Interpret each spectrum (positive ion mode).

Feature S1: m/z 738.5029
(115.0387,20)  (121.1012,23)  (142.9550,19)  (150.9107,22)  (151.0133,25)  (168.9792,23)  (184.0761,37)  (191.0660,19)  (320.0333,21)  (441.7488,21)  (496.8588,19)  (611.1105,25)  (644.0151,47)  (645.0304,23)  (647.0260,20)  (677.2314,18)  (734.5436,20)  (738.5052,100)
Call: Ion formula probably C41H73NO8P+. This scan alone may not settle the call. Elutes at 370 s.

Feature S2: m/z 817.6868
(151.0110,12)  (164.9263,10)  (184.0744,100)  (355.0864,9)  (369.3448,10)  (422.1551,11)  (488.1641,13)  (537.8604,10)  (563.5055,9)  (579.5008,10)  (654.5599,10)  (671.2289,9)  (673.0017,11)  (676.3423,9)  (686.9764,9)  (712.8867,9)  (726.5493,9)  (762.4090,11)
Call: Tentatively the lipid PC O-38:2 (C46H90NO7P, [M+NH4]+). This scan alone may not settle the call. Confidence 0.67. Elutes at 388 s.
Peak formulas, by exact mass: 369.3448 C22H45N2O2+ | 563.5055 C36H67O4+ | 654.5599 C39H77NO4P+

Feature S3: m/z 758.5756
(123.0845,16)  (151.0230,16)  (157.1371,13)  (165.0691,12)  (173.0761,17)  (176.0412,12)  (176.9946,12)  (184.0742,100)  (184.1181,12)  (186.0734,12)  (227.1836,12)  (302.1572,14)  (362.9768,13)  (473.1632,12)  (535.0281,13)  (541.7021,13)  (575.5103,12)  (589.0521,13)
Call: Ion formula probably C42H81NO8P+. This scan alone may not settle the call. Elutes at 399 s.

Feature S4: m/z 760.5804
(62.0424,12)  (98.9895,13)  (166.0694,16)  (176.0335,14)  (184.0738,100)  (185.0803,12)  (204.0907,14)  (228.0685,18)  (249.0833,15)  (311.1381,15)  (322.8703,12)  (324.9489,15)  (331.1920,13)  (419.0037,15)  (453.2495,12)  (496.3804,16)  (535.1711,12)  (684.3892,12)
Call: Tentatively the lipid PC 34:1 (C42H82NO8P, [M+H]+). This scan alone may not settle the call. Confidence 0.63. Elutes at 422 s.
Peak formulas, by exact mass: 176.0335 C9H6NO3+ | 184.0738 C5H15NO4P+ | 185.0803 C9H13O4+ | 311.1381 C16H24O4P+ | 331.1920 C20H27O4+

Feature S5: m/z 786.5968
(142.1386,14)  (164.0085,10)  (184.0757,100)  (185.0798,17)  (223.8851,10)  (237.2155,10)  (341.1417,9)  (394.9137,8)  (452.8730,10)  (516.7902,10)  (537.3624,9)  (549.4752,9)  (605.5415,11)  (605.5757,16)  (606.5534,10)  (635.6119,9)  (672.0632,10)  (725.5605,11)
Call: Ion formula probably C44H85NO8P+. Confidence 0.74. Elutes at 423 s.
Peak formulas, by exact mass: 184.0757 C12H10NO+ | 606.5534 C35H77NO4P+

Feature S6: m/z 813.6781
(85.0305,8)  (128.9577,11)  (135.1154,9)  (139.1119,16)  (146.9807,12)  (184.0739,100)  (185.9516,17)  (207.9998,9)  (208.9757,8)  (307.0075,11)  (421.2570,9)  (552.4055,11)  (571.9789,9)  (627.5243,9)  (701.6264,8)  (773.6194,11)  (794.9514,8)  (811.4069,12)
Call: Tentatively the lipid SM 42:2;O2 (C47H93N2O6P, [M+H]+). This scan alone may not settle the call. Confidence 0.63. Elutes at 425 s.
Peak formulas, by exact mass: 139.1119 C9H15O+ | 184.0739 C5H15NO4P+ | 207.9998 C5H7NO6P+ | 627.5243 C36H72N2O4P+

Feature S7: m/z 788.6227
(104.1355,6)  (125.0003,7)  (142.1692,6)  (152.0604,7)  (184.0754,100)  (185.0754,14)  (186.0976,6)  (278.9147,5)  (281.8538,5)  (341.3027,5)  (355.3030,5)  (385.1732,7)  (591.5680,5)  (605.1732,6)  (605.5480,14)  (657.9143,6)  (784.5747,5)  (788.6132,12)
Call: Likely formula C44H86NO8P ([M+H]+, ion C44H87NO8P+). Class: Glycerophospholipids. This scan alone may not settle the call. Confidence 0.76. Elutes at 443 s.
Peak formulas, by exact mass: 125.0003 C2H6O4P+ | 184.0754 C12H10NO+ | 341.3027 C21H41O3+ | 605.5480 C39H73O4+ | 788.6132 precursor

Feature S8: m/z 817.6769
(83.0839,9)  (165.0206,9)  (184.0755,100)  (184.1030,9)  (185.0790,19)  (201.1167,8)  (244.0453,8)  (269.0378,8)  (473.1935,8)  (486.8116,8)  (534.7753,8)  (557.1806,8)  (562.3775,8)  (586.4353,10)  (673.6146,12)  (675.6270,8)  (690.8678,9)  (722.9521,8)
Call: Ion formula probably C46H94N2O7P+. Confidence 0.61. Elutes at 445 s.
Peak formulas, by exact mass: 184.0755 C12H10NO+

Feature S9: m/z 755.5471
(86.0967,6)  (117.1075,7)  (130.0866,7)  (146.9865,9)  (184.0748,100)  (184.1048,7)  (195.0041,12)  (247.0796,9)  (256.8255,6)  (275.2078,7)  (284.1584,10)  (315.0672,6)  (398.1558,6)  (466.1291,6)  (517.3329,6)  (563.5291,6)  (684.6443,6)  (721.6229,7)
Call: By mass alone: 86.0967 C5H12N+. Formula: undetermined. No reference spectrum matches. Elutes at 458 s.

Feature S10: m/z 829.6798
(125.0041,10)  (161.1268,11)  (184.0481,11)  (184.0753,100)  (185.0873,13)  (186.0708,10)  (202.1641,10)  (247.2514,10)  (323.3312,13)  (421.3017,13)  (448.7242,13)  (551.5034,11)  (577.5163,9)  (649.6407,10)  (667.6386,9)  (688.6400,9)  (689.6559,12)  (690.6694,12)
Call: Ion formula probably C47H94N2O7P+. Confidence 0.64. Elutes at 461 s.
Peak formulas, by exact mass: 184.0753 C12H10NO+ | 323.3312 C22H43O+

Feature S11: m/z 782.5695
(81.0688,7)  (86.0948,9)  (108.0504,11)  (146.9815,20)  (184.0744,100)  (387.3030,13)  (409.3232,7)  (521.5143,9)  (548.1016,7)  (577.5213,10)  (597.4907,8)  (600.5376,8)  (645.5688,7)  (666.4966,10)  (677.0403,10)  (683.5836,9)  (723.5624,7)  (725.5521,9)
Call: Likely formula C44H80NO8P ([M+H]+, ion C44H81NO8P+). Class: Glycerophospholipids. Confidence 0.90. Elutes at 481 s.
Peak formulas, by exact mass: 81.0688 C6H9+ | 577.5213 C37H69O4+ | 600.5376 C39H70NO3+ | 725.5521 C42H78O7P+

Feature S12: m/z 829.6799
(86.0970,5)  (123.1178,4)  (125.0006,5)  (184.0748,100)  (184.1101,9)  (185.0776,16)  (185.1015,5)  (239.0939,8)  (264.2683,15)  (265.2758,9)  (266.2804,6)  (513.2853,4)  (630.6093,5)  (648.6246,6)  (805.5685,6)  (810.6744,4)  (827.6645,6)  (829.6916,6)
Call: Likely formula C47H93N2O7P ([M+H]+, ion C47H94N2O7P+). Confidence 0.77. Elutes at 525 s.
Peak formulas, by exact mass: 86.0970 C5H12N+ | 123.1178 C9H15+ | 125.0006 C2H6O4P+ | 184.1101 C6H19NO3P+ | 264.2683 C18H34N+

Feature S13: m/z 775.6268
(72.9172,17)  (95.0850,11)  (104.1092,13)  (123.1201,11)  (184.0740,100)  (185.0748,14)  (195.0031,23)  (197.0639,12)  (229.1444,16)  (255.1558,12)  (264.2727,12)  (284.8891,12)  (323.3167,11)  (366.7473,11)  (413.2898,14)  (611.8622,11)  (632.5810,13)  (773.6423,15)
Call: Ion formula probably C43H88N2O7P+. This scan alone may not settle the call. Elutes at 530 s.

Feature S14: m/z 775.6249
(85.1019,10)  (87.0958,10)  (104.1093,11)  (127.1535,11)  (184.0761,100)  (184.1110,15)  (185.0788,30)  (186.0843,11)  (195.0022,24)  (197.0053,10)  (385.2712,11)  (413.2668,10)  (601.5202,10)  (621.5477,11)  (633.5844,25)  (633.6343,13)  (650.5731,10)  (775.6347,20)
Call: By mass alone: 85.1019 C6H13+. Formula: undetermined. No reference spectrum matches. Elutes at 551 s.

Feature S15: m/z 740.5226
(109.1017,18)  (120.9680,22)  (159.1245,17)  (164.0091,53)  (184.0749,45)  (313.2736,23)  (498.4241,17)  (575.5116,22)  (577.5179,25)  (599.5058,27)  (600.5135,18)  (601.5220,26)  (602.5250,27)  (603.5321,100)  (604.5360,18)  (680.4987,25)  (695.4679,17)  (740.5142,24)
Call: Ion formula probably C41H75NO8P+. Class: Glycerophospholipids. Confidence 0.66. Elutes at 557 s.
Peak formulas, by exact mass: 109.1017 C8H13+ | 120.9680 C2H2O4P+ | 313.2736 C19H37O3+ | 577.5179 C37H69O4+ | 599.5058 C39H67O4+ | 600.5135 C35H71NO4P+ | 601.5220 C39H69O4+ | 603.5321 C39H71O4+ | 680.4987 C39H71NO6P+ | 695.4679 C39H68O8P+ | 740.5142 precursor

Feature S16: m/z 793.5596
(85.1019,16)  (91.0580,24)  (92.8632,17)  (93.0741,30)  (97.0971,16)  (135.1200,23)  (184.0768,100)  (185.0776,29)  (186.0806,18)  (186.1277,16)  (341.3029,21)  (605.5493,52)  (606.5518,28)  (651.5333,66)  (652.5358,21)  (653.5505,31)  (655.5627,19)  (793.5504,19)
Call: Ion formula probably C45H79NO8P+. The selected precursor is its M+1 isotope peak. Confidence 0.75. Elutes at 558 s.

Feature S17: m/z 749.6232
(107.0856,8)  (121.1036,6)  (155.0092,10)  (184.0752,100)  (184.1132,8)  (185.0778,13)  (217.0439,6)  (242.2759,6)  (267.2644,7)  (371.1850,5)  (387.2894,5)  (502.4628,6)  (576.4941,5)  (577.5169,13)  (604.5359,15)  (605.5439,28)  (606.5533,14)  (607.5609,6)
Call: Tentatively the lipid PC O-34:0 (C42H86NO7P, [M+H]+). The selected precursor is its M+1 isotope peak. Confidence 0.53. Elutes at 563 s.

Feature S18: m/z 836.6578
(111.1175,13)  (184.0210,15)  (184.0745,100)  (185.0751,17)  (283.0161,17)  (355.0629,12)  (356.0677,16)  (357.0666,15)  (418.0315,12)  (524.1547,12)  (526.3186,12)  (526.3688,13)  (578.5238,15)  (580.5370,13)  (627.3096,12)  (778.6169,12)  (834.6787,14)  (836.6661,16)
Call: Ion formula probably C47H92NNaO7P+. Another ion of the same compound would help confirm this. Elutes at 574 s.

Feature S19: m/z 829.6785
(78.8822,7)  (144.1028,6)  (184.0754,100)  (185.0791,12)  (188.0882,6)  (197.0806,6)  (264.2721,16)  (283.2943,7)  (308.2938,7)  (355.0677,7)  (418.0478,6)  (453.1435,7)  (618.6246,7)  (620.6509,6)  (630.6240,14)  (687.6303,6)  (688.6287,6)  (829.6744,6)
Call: Ion formula probably C47H94N2O7P+. Confidence 0.64. Elutes at 591 s.
Peak formulas, by exact mass: 144.1028 C7H14NO2+ | 184.0754 C12H10NO+ | 197.0806 C10H13O4+ | 308.2938 C20H38NO+ | 829.6744 precursor

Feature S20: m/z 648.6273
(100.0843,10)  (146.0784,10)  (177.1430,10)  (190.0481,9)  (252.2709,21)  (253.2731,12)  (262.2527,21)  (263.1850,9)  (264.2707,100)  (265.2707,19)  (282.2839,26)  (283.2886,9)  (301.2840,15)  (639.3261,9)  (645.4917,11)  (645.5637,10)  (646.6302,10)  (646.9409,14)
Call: Likely the lipid Cer 42:2;O2 (C42H81NO3, [M+H]+). Elutes at 603 s.

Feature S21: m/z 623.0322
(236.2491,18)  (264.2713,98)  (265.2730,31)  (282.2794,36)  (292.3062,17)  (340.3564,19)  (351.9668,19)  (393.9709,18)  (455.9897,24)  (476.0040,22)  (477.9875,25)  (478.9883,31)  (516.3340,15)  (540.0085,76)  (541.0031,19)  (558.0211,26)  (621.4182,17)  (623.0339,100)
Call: Formula: undetermined. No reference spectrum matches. Elutes at 604 s.

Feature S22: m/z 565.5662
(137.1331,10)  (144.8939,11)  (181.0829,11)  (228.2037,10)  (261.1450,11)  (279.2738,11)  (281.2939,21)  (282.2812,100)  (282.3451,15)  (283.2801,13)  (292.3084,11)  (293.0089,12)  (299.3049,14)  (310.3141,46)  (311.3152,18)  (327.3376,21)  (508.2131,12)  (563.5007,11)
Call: Ion formula probably C36H73N2O2+. Elutes at 604 s.

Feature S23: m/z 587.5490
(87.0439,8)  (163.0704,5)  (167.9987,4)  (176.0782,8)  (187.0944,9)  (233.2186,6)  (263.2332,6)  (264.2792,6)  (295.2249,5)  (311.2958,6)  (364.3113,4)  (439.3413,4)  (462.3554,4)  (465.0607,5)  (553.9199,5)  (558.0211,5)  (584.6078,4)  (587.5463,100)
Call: The ion is C36H72N2NaO2+. Another ion of the same compound would help confirm this. Elutes at 614 s.

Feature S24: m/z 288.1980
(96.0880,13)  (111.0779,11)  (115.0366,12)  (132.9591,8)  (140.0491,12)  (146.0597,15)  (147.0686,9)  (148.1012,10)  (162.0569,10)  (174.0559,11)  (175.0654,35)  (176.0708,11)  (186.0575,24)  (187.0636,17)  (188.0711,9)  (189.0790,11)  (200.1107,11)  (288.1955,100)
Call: Ion formula probably C18H26NO2+. This scan alone may not settle the call. Elutes at 621 s.

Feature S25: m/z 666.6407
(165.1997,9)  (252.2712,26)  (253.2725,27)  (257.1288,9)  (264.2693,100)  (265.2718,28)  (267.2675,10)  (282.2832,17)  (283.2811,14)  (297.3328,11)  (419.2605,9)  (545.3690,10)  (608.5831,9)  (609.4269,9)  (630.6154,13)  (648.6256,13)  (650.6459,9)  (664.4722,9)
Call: Likely the lipid Cer 42:1;O3 (C42H83NO4, [M+H]+). Much of the strong signal is not assigned to this ion. Elutes at 621 s.

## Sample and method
MS platform: maXis
Run type: blank
Title: CF Strains ASM Media
